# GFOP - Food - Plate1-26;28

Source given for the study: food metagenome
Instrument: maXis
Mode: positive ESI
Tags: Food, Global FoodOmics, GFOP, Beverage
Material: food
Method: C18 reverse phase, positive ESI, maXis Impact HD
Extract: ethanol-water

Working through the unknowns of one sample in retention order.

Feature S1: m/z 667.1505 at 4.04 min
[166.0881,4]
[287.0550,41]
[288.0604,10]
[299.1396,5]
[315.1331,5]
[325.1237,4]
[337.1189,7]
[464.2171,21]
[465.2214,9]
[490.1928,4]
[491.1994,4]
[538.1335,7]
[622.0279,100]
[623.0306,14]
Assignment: The ion is C29H31O18+. A better scan would help confirm this. Some main peaks are unassigned, so the spectrum may be mixed.

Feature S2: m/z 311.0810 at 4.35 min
[92.0493,16] C6H6N+ from *c1ccc(N)cc1
[108.0441,33] C6H6NO+
[127.0500,3]
[141.0533,4]
[154.0606,10] C6H8N3O2+ from *Nc1cc(OC)nc(OC)n1
[155.0685,8]
[156.0112,37] C6H6NO2S+ from *S(=O)(=O)c1ccc(N)cc1
[156.0766,100] C6H10N3O2+ from *Nc1cc(OC)nc(OC)n1
[157.0789,7]
[173.0579,7]
[218.0228,8] C6H8N3O4S+ from *S(=O)(=O)Nc1cc(OC)nc(OC)n1
[230.0792,5]
[245.1029,12] C12H13N4O2+
[311.0807,19] precursor
Assignment: Likely Sulfadimethoxine, COc1cc(NS(=O)(=O)c2ccc(N)cc2)nc(OC)n1 (C12H14N4O4S, [M+H]+). Class: Benzene and substituted derivatives.
Candidates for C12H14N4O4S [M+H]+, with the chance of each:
- Sulfadimethoxine, COc1cc(NS(=O)(=O)c2ccc(N)cc2)nc(OC)n1: 0.79
- sulphamoprine, COc1cc(OC)nc(NS(=O)(=O)c2ccc(N)cc2)n1: 0.09
- Sulfadoxine, COc1ncnc(NS(=O)(=O)c2ccc(N)cc2)c1OC: 0.05
- other: 0.07

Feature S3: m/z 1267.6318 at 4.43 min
[129.0555,13]
[145.0490,28] C6H9O4+
[147.0635,15]
[159.0274,9]
[163.0599,36] C6H11O5+
[309.1193,11]
[325.1104,11] C12H21O10+
[405.3524,20] C30H45+
[423.3630,100] C30H47O+
[424.3656,28]
[441.3702,33] C30H49O2+
[442.3779,15] C30H50O2+•
[455.3546,15]
[599.3986,9]
Assignment: Tentatively CC1OC(OC2C(OC3C(OC4CCC5(C)C(CCC6(C)C5CC=C5C7CC(C)(C)CC(OC8OC(CO)C(O)C(O)C8OC8OC(CO)C(O)C(O)C8O)C7(C)CCC56C)C4(C)CO)OC(C(=O)O)C(O)C3O)OC(CO)C(O)C2O)C(O)C(O)C1O or a related isomer (C60H98O28, [M+H]+). Class: Prenol lipids.

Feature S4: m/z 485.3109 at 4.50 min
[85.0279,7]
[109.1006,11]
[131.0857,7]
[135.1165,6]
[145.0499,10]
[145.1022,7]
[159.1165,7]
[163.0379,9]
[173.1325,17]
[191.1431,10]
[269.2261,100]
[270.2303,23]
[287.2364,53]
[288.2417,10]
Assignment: C26H45O8+; most likely C26H44O8 as [M+H]+. No structure assigned. Some main peaks are unassigned, so the spectrum may be mixed.

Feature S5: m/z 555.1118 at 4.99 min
[285.0806,6] C9H17O10+
[307.0571,100] C16H12NaO5+
[308.0627,20]
[309.0643,4]
[469.1143,14] C24H21O10+
[470.1166,5]
[511.1206,10] C24H24NaO11+
[537.0960,4]
[555.1115,37] precursor
Assignment: [M+Na]+ of C25H24O13; probably Biochanin A 7-(6-malonylglucoside), COc1ccc(-c2coc3cc(OC4OC(COC(=O)CC(=O)O)C(O)C(O)C4O)cc(O)c3c2=O)cc1 or a near isomer.
Candidates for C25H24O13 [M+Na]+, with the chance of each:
- Biochanin A 7-(6-malonylglucoside), COc1ccc(-c2coc3cc(OC4OC(COC(=O)CC(=O)O)C(O)C(O)C4O)cc(O)c3c2=O)cc1: 0.07
- COc1ccc(-c2cc(=O)c3c(O)cc(OC4OC(COC(=O)CC(=O)O)C(O)C(O)C4O)cc3o2)cc1: 0.06
- other: 0.87

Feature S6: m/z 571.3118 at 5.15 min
[85.0289,15] C4H5O2+
[87.0077,16] C3H3O3+
[97.0294,10]
[105.0179,29] C3H5O4+
[109.0278,14] C6H5O2+
[127.0384,70] C6H7O3+
[145.0488,55] C6H9O4+
[159.0290,30] C6H7O5+
[231.0511,36]
[249.0622,17]
[269.2265,100] C20H29+
[270.2296,28]
[287.2367,48] C20H31O+
[288.2398,13]
Assignment: Ion formula probably C29H47O11+. Class: Prenol lipids.

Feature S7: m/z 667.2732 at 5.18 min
[311.1375,8]
[468.1938,9]
[469.2007,9]
[472.1785,24]
[512.1791,8]
[513.1876,30]
[514.1948,21]
[591.2565,16]
[622.0308,93]
[623.0352,15]
[635.2474,100] C34H36N4NaO7+
[636.2526,38]
[637.2606,8] C34H38N4NaO7+
[667.2722,48] precursor
Assignment: C35H40N4NaO8+; most likely C35H40N4O8 as [M+Na]+. No structure assigned. Class: Tetrapyrroles and derivatives.
Candidates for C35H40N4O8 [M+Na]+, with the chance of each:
- C=CC1=C(C)C(Cc2[nH]c(C3c4[nH]c(Cc5[nH]c(C=O)c(C)c5CCO)c(C)c4C(=O)C3C(=O)OC)c(CCC(=O)O)c2C)NC1=O: 0.25
- other: 0.75

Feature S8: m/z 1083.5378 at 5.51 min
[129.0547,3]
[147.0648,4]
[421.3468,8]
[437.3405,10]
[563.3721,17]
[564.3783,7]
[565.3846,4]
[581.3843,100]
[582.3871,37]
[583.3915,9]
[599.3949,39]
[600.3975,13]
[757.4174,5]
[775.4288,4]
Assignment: Ion formula probably C54H83O22+. Some main peaks are unassigned, so the spectrum may be mixed.

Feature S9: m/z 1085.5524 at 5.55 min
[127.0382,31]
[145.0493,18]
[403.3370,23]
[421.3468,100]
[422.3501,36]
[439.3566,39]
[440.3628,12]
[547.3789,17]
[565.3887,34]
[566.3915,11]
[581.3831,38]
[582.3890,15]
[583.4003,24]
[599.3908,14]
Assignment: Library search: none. No confident formula.

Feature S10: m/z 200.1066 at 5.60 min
[80.0499,4]
[106.0650,17] C7H8N+
[107.0730,12] C7H9N+•
[108.0440,18] C6H6NO+
[109.0516,100] C6H7NO+•
[110.0561,5]
[130.0658,5] C9H8N+
[143.0672,3]
[165.0649,3]
[167.0740,4]
[184.0762,3]
[185.0827,11] C12H11NO+•
[198.0867,7]
[200.1070,36] precursor
Assignment: Tentatively 3-(4-methylanilino)phenol, Cc1ccc(Nc2cccc(O)c2)cc1 or a related isomer (C13H13NO, [M+H]+). Class: Benzene and substituted derivatives.

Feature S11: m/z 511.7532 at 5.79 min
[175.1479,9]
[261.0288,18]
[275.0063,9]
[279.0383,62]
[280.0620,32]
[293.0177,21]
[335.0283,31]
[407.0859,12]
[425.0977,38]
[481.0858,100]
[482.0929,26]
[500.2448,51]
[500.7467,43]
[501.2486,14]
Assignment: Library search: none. No confident formula.

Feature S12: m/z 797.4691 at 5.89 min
[141.0182,48] C6H5O4+
[159.0287,18] C6H7O5+
[163.0595,22] C6H11O5+
[189.1633,10] C14H21+
[203.1792,21] C15H23+
[217.1949,10] C16H25+
[221.1895,11] C15H25O+
[233.1906,11] C16H25O+
[405.3516,14] C30H45+
[423.3626,100] C30H47O+
[424.3655,32]
[441.3741,77] C30H49O2+
[442.3770,24]
[599.3947,10] C36H55O7+
Assignment: Tentatively Soyasaponin III, CC1(C)CC(O)C2(C)CCC3(C)C(=CCC4C5(C)CCC(OC6OC(C(=O)O)C(O)C(O)C6OC6OC(CO)C(O)C(O)C6O)C(C)(CO)C5CCC43C)C2C1 or a related isomer (C42H68O14, [M+H]+). Class: Prenol lipids.
Candidates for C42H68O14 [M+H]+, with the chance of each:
- Soyasaponin III, CC1(C)CC(O)C2(C)CCC3(C)C(=CCC4C5(C)CCC(OC6OC(C(=O)O)C(O)C(O)C6OC6OC(CO)C(O)C(O)C6O)C(C)(CO)C5CCC43C)C2C1: 0.69
- CC1(C)CC2C3=CCC4C5(C)CCC(OC6OC(C(=O)O)C(O)C(O)C6OC6OC(CO)C(O)C(O)C6O)C(C)(CO)C5CCC4(C)C3(C)CCC2(C)CC1O: 0.07
- other: 0.24

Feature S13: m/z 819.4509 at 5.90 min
[203.0514,3] C6H12NaO6+
[299.0679,2]
[343.0627,2] C12H16NaO10+
[361.0774,9] C14H17O11+
[819.4514,100] precursor
Assignment: Tentatively Soyasaponin III, CC1(C)CC(O)C2(C)CCC3(C)C(=CCC4C5(C)CCC(OC6OC(C(=O)O)C(O)C(O)C6OC6OC(CO)C(O)C(O)C6O)C(C)(CO)C5CCC43C)C2C1 or a related isomer (C42H68O14, [M+Na]+). A better scan would help confirm this.
Candidates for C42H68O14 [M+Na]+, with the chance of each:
- Soyasaponin III, CC1(C)CC(O)C2(C)CCC3(C)C(=CCC4C5(C)CCC(OC6OC(C(=O)O)C(O)C(O)C6OC6OC(CO)C(O)C(O)C6O)C(C)(CO)C5CCC43C)C2C1: 0.53
- CC1(C)CC2C3=CCC4C5(C)CCC(OC6OC(C(=O)O)C(O)C(O)C6OC6OC(CO)C(O)C(O)C6O)C(C)(CO)C5CCC4(C)C3(C)CCC2(C)CC1O: 0.06
- CC1(C)CCC2(CO)C(O)CC3(C)C(=CCC4C5(C)CCC(OC6OC(C(=O)O)C(O)C(O)C6OC6OC(CO)C(O)C(O)C6O)C(C)(C)C5CCC43C)C2C1: 0.06
- other: 0.35

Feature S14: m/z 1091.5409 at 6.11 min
[85.0303,2]
[101.0228,3] C4H5O3+
[127.0387,8] C6H7O3+
[129.0538,4] C6H9O3+
[145.0492,15] C6H9O4+
[147.0632,4]
[405.3575,2] C23H49O5+
[423.3610,11]
[424.3655,5]
[491.2421,3]
[507.1317,13]
[963.4645,4]
[981.4716,3] C49H73O20+
[1091.5411,100] precursor
Assignment: [M+Na]+ of C54H84O21; probably Soyasaponin bg, CC1=C(O)C(=O)CC(OC2CC(C)(C)CC3C4=CCC5C6(C)CCC(OC7OC(C(=O)O)C(O)C(O)C7OC7OC(CO)C(O)C(O)C7OC7OC(C)C(O)C(O)C7O)C(C)(CO)C6CCC5(C)C4(C)CCC23C)O1 or a near isomer. Class: Prenol lipids.
Candidates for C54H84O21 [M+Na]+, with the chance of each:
- Soyasaponin bg, CC1=C(O)C(=O)CC(OC2CC(C)(C)CC3C4=CCC5C6(C)CCC(OC7OC(C(=O)O)C(O)C(O)C7OC7OC(CO)C(O)C(O)C7OC7OC(C)C(O)C(O)C7O)C(C)(CO)C6CCC5(C)C4(C)CCC23C)O1: 0.77
- other: 0.23

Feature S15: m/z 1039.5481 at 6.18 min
[127.0386,10] C6H7O3+
[141.0185,8] C6H5O4+
[145.0494,26] C6H9O4+
[147.0648,6] C6H11O4+
[217.1948,9] C16H25+
[405.3524,18] C30H45+
[406.3549,8]
[423.3622,100] C30H47O+
[424.3652,32]
[441.3700,6] C30H49O2+
[567.4073,15]
[568.4070,6]
[581.3855,5]
[599.3906,8] C36H55O7+
Assignment: [M+H]+ of C53H82O20; probably 3-Rha(1-2)Ara(1-2)GluA-22-DDMP Soyasaponenol B (NMR), CC1=C(O)C(=O)CC(OC2CC(C)(C)CC3C4=CCC5C6(C)CCC(OC7OC(C(=O)O)C(O)C(O)C7OC7OCC(O)C(O)C7OC7OC(C)C(O)C(O)C7O)C(C)(CO)C6CCC5(C)C4(C)CCC23C)O1 or a near isomer. Class: Organooxygen compounds.
Candidates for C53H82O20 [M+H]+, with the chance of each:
- 3-Rha(1-2)Ara(1-2)GluA-22-DDMP Soyasaponenol B (NMR), CC1=C(O)C(=O)CC(OC2CC(C)(C)CC3C4=CCC5C6(C)CCC(OC7OC(C(=O)O)C(O)C(O)C7OC7OCC(O)C(O)C7OC7OC(C)C(O)C(O)C7O)C(C)(CO)C6CCC5(C)C4(C)CCC23C)O1: 0.80
- other: 0.20

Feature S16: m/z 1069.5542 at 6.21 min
[127.0375,7]
[145.0495,16] C6H9O4+
[147.0657,11] C6H11O4+
[203.1814,8]
[217.1944,10] C16H25+
[405.3549,14] C23H49O5+
[407.3682,40] C30H47+
[408.3682,14]
[423.3618,100] C30H47O+
[424.3650,30]
[425.3705,7]
[441.3719,10] C30H49O2+
[567.4048,13]
[599.3941,11] C36H55O7+
Assignment: Tentatively Soyasaponin bg, CC1=C(O)C(=O)CC(OC2CC(C)(C)CC3C4=CCC5C6(C)CCC(OC7OC(C(=O)O)C(O)C(O)C7OC7OC(CO)C(O)C(O)C7OC7OC(C)C(O)C(O)C7O)C(C)(CO)C6CCC5(C)C4(C)CCC23C)O1 or a related isomer (C54H84O21, [M+H]+).
Candidates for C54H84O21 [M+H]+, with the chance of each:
- Soyasaponin bg, CC1=C(O)C(=O)CC(OC2CC(C)(C)CC3C4=CCC5C6(C)CCC(OC7OC(C(=O)O)C(O)C(O)C7OC7OC(CO)C(O)C(O)C7OC7OC(C)C(O)C(O)C7O)C(C)(CO)C6CCC5(C)C4(C)CCC23C)O1: 0.70
- other: 0.30

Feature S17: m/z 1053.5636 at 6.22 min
[129.0537,9] C6H9O3+
[145.0495,34] C6H9O4+
[147.0648,16] C6H11O4+
[159.0283,9] C6H7O5+
[163.0603,10] C6H11O5+
[177.1644,8] C13H21+
[191.1796,7] C14H23+
[203.1809,7]
[217.1941,11] C16H25+
[407.3666,100] C30H47+
[408.3730,23] C30H48+•
[425.3793,25] C30H49O+
[426.3807,7]
[601.4081,8] C36H57O7+
Assignment: Tentatively CC1OC(OC2C(OC3C(OC4CCC5(C)C(CCC6(C)C5CC=C5C7CC(C)(C)CC(O)C7(C)CCC56C)C4(C)C)OC(C(=O)O)C(O)C3O)OC(CO)C(O)C2OC2OC(CO)C(O)C(O)C2O)C(O)C(O)C1O or a related isomer (C54H88O22, [M+H-2H2O]+).
Candidates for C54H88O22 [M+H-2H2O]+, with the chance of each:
- CC1OC(OC2C(OC3C(OC4CCC5(C)C(CCC6(C)C5CC=C5C7CC(C)(C)CC(O)C7(C)CCC56C)C4(C)C)OC(C(=O)O)C(O)C3O)OC(CO)C(O)C2OC2OC(CO)C(O)C(O)C2O)C(O)C(O)C1O: 0.08
- CC1OC(OC2C(OC3C(OC4CCC5(C)C(CCC6(C)C5CC=C5C7CC(C)(C)CC(OC8OC(CO)C(O)C(O)C8O)C7(C)CCC56C)C4(C)C)OC(C(=O)O)C(O)C3O)OC(CO)C(O)C2O)C(O)C(O)C1O: 0.05
- other: 0.87

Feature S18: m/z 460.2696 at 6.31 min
[91.0531,2]
[107.0860,12] C8H11+
[111.0459,3]
[119.0850,100] C9H11+
[120.0896,8]
[129.0538,6] C6H9O3+
[133.0658,4]
[135.0798,61] C9H11O+
[136.0856,5]
[147.0656,5] C6H11O4+
[281.1398,5]
[415.2083,5] C24H31O6+
[416.2123,2]
Assignment: Ion formula probably C26H38NO6+. A better scan would help confirm this.

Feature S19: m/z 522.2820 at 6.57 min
[95.0849,6] C7H11+
[104.1065,6] C5H14NO+
[109.0989,5]
[121.0996,5]
[123.1138,4]
[147.1162,3]
[173.0180,4]
[184.0728,17] C5H15NO4P+
[263.2319,4]
[264.2402,4]
[337.2734,100] C21H37O3+
[338.2764,23]
[339.2810,3]
[350.2662,5]
Assignment: Tentatively the lipid LPS 18:2 (C24H44NO9P, [M+H]+).

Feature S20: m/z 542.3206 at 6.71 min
[86.0965,7] C5H12N+
[95.0859,3]
[104.1073,6] C5H14NO+
[146.9810,100] C2H5NaO4P+
[164.9920,4] C2H7NaO5P+
[240.0999,8]
[263.2370,3]
[337.2739,82] C21H37O3+
[338.2751,20]
[359.2559,8]
[483.2481,70] C23H41NaO7P+
[484.2528,27]
[485.2591,4]
[542.3231,31] precursor
Assignment: C26H50NNaO7P+; most likely C26H50NO7P as [M+Na]+. No structure assigned. Class: Glycerophospholipids.

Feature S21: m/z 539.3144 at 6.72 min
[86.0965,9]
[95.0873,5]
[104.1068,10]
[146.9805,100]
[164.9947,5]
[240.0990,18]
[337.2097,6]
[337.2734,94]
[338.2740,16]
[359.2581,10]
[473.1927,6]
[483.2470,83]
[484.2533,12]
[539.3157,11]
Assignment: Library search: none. No confident formula. By mass alone: 104.1068 C5H14NO+, 86.0965 C5H12N+.

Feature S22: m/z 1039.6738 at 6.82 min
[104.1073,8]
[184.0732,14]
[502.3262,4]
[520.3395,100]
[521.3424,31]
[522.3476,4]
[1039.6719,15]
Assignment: Ion formula probably C52H101N2O14P2+. Some main peaks are unassigned, so the spectrum may be mixed.

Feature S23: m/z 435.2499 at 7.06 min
[81.0707,6]
[93.0699,5] C7H9+
[95.0845,10] C7H11+
[98.9832,15] H4O4P+
[109.1004,9] C8H13+
[123.1153,7]
[137.1305,8]
[155.0126,8]
[161.1327,6] C12H17+
[173.0193,9]
[245.2236,6]
[263.2354,9] C18H31O+
[337.2736,100] C21H37O3+
[338.2777,23]
Assignment: Tentatively the lipid LPA 18:2 (C21H39O7P, [M+H]+).

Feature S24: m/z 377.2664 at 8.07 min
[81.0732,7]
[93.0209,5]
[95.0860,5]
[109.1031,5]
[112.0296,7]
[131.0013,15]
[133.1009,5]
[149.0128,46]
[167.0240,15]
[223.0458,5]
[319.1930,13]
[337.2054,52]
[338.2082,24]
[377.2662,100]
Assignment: Ion formula probably C21H38NaO4+. A better scan would help confirm this. Some main peaks are unassigned, so the spectrum may be mixed.

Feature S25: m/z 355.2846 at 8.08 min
[81.0710,44]
[93.0700,31] C7H9+
[95.0857,100] C7H11+
[107.0852,35] C8H11+
[109.1009,64] C8H13+
[121.1008,44] C9H13+
[123.1159,47] C9H15+
[133.0997,39]
[147.1154,37]
[161.1325,32] C12H17+
[163.1473,28] C12H19+
[245.2255,67] C18H29+
[263.2369,73] C18H31O+
[337.2722,27] C21H37O3+
Assignment: C21H39O4+; most likely C21H38O4 as [M+H]+. No structure assigned.

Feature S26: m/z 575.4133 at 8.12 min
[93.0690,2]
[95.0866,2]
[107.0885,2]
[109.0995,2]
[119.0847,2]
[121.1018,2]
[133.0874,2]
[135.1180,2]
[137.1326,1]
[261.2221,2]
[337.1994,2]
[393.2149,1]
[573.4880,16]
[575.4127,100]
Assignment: The ion is C29H60NaO9+. Another ion of the same compound would help confirm this.

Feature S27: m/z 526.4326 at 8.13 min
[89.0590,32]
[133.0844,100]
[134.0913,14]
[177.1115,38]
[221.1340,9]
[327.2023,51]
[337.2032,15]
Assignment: The ion is C27H60NO8+. A better scan would help confirm this.

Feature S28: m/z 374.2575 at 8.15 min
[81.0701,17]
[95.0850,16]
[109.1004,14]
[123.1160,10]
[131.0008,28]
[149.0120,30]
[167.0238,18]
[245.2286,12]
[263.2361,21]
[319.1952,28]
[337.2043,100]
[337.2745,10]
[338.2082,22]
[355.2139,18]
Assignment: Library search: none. No confident formula. By mass alone: 123.1160 C9H15+, 109.1004 C8H13+, 95.0850 C7H11+, 81.0701 C6H9+.

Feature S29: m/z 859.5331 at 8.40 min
[121.1023,4]
[123.1165,3]
[263.2363,3]
[265.2514,4]
[283.0192,33] C8H12O9P+
[284.0220,4]
[573.4867,5] C37H65O4+
[574.4918,4]
[597.4838,3]
[599.5037,100] C39H67O4+
[600.5062,42]
[601.5158,8] C39H69O4+
[802.5396,5]
[856.5042,6]
Assignment: Tentatively the lipid PI 36:4 (C45H79O13P, [M+H]+).
